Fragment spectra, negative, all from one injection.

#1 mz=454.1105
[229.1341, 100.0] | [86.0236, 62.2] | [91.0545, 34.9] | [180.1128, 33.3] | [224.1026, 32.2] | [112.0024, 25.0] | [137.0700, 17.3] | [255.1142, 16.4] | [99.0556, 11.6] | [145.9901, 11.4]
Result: Ion formula probably C19H24N3O6S2-.

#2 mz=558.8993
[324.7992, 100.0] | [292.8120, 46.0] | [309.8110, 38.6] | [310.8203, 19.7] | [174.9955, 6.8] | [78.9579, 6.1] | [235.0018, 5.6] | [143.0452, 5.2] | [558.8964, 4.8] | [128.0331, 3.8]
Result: Likely inorganic or metal-containing ion.

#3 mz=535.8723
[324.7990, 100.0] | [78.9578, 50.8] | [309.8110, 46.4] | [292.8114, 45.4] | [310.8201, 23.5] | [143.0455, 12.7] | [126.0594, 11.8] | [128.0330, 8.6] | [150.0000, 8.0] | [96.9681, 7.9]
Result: Likely inorganic or metal-containing ion.

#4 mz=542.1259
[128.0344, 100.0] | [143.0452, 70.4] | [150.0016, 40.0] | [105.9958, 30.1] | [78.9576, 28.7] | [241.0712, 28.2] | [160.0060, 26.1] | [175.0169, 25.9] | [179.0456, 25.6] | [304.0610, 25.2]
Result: Low-mass fragments fit 143.0452 C5H7N2O3-, 128.0344 C5H6NO3-.

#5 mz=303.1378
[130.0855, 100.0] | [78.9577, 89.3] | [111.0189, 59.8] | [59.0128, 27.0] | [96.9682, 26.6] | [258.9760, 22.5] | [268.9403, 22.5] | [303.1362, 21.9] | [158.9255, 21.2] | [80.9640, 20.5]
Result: Low-mass fragments fit 111.0189 C4H3N2O2-, 59.0128 C2H3O2-.

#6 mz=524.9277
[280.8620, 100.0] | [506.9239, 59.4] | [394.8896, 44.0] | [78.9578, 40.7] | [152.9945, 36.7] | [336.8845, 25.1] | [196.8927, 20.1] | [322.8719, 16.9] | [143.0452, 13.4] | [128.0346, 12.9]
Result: Likely inorganic or metal-containing ion.

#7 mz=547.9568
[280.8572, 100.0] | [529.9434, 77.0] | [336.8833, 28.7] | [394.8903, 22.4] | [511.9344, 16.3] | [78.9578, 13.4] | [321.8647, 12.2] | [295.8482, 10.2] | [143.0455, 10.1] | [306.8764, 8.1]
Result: Likely inorganic or metal-containing ion.

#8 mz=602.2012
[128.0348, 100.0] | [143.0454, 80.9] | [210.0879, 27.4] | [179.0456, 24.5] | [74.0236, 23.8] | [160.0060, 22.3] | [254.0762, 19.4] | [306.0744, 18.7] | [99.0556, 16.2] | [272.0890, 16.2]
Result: Likely formula C25H37N3O12S ([M-H]-, ion C25H36N3O12S-). Likely class: Carboxylic acids and derivatives.
Candidates for C25H37N3O12S [M-H]-, with the chance of each: DON-10-glutathione, CC1C(=O)C(O)C2(CO)C(OC3C(O)CC2(C)C32CO2)C1SCC(NC(=O)CCC(N)C(=O)O)C(=O)NCC(=O)O (10%); none of these (90%)

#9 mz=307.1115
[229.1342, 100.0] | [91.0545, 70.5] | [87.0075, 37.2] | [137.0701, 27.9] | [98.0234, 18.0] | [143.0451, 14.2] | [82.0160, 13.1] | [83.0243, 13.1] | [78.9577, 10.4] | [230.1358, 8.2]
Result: Ion formula C15H19N2O3S-; adduct and structure open.

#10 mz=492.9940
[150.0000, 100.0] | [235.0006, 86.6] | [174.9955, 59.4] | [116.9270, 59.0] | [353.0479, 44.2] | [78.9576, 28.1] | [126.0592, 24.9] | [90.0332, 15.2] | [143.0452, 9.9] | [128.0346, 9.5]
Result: Low-mass fragments fit 143.0452 C5H7N2O3-, 128.0346 C5H6NO3-.

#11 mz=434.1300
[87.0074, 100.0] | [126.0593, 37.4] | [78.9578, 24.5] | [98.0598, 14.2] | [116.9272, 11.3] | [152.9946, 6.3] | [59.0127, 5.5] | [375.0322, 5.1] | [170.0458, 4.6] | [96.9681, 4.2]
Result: Ion formula probably C17H24NO12-.

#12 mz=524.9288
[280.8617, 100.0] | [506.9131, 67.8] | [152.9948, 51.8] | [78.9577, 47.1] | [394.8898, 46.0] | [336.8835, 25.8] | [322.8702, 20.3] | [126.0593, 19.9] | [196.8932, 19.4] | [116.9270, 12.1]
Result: Likely inorganic or metal-containing ion.

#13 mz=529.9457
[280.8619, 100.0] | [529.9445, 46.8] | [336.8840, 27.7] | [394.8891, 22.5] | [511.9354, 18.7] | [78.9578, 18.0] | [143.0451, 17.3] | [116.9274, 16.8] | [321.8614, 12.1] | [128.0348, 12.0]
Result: Likely inorganic or metal-containing ion.

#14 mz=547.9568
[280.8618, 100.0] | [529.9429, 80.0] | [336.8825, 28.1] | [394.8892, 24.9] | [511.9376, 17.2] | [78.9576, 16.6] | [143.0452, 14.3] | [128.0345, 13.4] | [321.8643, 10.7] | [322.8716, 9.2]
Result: Likely inorganic or metal-containing ion.

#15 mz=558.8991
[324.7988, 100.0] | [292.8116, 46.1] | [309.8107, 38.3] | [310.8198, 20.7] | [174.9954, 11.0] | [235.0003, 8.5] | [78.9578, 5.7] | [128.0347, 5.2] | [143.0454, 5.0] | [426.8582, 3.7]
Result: Likely inorganic or metal-containing ion.

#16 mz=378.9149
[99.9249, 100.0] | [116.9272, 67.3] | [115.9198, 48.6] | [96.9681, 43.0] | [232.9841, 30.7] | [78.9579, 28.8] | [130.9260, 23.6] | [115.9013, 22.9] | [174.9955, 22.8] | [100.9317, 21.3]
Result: Likely inorganic or metal-containing ion.

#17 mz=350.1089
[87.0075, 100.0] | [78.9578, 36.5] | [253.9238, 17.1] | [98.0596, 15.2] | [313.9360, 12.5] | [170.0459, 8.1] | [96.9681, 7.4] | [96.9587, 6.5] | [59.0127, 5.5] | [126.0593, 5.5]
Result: Low-mass fragments fit 87.0075 C3H3O3-, 59.0127 C2H3O2-.

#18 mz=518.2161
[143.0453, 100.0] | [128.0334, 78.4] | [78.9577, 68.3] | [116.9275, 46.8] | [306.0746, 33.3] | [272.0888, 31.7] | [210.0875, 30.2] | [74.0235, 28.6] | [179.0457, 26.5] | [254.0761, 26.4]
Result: Likely formula C22H37N3O9S ([M-H]-, ion C22H36N3O9S-). Likely class: Carboxylic acids and derivatives.

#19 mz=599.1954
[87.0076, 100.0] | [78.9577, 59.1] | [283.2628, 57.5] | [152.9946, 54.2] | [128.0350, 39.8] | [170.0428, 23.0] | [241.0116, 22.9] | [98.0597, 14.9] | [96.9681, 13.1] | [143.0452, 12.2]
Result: Low-mass fragments fit 143.0452 C5H7N2O3-, 128.0350 C5H6NO3-, 87.0076 C3H3O3-.

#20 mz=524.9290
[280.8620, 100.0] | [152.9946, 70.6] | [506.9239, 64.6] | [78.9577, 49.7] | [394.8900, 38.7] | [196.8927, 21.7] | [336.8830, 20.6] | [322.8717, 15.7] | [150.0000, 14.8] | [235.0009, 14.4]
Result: Likely inorganic or metal-containing ion.

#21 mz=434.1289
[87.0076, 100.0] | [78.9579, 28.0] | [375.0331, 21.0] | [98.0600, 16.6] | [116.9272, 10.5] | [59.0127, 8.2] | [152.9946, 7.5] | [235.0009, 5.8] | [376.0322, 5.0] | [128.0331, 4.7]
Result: Ion formula probably C17H24NO12-.

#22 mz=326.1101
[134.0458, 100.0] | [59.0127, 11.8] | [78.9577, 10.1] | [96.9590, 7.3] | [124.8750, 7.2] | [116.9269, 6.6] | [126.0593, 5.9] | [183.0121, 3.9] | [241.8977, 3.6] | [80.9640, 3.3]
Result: Low-mass fragments fit 59.0127 C2H3O2-.

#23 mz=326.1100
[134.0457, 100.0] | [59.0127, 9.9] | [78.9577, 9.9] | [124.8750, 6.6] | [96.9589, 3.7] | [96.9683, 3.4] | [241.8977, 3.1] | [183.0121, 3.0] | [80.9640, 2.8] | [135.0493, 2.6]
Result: Low-mass fragments fit 59.0127 C2H3O2-.

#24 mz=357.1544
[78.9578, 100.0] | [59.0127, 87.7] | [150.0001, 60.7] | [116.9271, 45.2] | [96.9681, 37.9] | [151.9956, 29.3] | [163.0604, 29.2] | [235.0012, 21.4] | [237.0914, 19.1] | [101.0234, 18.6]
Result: Ion formula probably C17H25O8-. Some main peaks are unassigned, so the spectrum may be mixed.

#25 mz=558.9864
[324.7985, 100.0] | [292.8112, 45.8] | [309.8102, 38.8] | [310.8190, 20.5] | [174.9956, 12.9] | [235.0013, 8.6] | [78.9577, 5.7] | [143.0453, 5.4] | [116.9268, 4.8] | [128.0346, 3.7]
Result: Likely inorganic or metal-containing ion.

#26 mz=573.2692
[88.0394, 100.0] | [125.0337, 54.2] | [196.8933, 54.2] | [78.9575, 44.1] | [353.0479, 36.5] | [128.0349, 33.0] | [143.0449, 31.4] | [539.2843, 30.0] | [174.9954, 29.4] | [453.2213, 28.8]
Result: Low-mass fragments fit 143.0449 C5H7N2O3-, 128.0349 C5H6NO3-, 88.0394 C3H6NO2-.

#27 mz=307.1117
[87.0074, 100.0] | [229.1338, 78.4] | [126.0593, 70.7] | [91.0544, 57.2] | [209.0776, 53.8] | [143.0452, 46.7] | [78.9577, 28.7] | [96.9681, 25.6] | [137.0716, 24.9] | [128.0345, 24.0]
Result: Ion formula probably C15H19N2O3S-.
Candidates for C15H20N2O3S [M-H]-, with the chance of each: benzylpenilloic acid, CC1(C)SC(CNC(=O)Cc2ccccc2)NC1C(=O)O (32%); none of these (68%)

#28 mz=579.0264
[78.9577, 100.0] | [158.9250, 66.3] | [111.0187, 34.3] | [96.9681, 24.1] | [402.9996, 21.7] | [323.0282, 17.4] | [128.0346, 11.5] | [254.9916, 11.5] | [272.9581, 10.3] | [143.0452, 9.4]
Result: Likely Uridine 5'-diphosphoglucuronic acid, O=C(O)C1OC(OP(=O)(O)OP(=O)(O)OCC2OC(n3ccc(=O)[nH]c3=O)C(O)C2O)C(O)C(O)C1O or a close isomer (C15H22N2O18P2, [M-H]-). Likely class: Pyrimidine nucleotides.
Candidates for C15H22N2O18P2 [M-H]-, with the chance of each: Uridine 5'-diphosphoglucuronic acid, O=C(O)C1OC(OP(=O)(O)OP(=O)(O)OCC2OC(n3ccc(=O)[nH]c3=O)C(O)C2O)C(O)C(O)C1O (86%); none of these (14%)

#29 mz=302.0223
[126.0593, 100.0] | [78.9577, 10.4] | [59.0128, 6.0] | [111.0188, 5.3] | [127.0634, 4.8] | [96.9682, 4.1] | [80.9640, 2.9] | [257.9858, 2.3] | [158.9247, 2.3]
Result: Low-mass fragments fit 111.0188 C4H3N2O2-, 59.0128 C2H3O2-.

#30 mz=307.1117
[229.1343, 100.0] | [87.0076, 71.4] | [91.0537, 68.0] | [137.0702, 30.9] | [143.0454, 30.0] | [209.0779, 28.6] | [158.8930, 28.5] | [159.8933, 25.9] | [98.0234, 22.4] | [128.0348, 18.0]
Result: Ion formula probably C15H19N2O3S-.
Candidates for C15H20N2O3S [M-H]-, with the chance of each: benzylpenilloic acid, CC1(C)SC(CNC(=O)Cc2ccccc2)NC1C(=O)O (32%); none of these (68%)

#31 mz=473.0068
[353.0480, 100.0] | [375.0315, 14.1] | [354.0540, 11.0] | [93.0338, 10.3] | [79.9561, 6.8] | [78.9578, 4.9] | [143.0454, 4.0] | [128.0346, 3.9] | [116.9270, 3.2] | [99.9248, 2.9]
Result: Likely inorganic or metal-containing ion. This scan alone may not settle the call.

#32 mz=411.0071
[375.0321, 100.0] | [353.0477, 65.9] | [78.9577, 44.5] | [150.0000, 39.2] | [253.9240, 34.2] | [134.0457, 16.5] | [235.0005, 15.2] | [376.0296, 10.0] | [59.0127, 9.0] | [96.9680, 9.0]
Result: Low-mass fragments fit 59.0127 C2H3O2-.

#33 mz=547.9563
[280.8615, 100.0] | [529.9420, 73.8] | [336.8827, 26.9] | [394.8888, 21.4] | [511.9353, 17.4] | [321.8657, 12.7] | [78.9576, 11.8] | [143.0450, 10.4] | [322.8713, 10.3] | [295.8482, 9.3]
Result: Likely inorganic or metal-containing ion.

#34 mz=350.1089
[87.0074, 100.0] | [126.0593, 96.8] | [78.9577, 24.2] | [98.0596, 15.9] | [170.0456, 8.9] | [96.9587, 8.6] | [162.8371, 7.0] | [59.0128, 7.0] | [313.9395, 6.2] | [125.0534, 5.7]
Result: Low-mass fragments fit 87.0074 C3H3O3-, 59.0128 C2H3O2-.

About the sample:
Study organism: Rattus norvegicus
Acquired on: Thermo Q Exactive HF-X Orbitrap
Method: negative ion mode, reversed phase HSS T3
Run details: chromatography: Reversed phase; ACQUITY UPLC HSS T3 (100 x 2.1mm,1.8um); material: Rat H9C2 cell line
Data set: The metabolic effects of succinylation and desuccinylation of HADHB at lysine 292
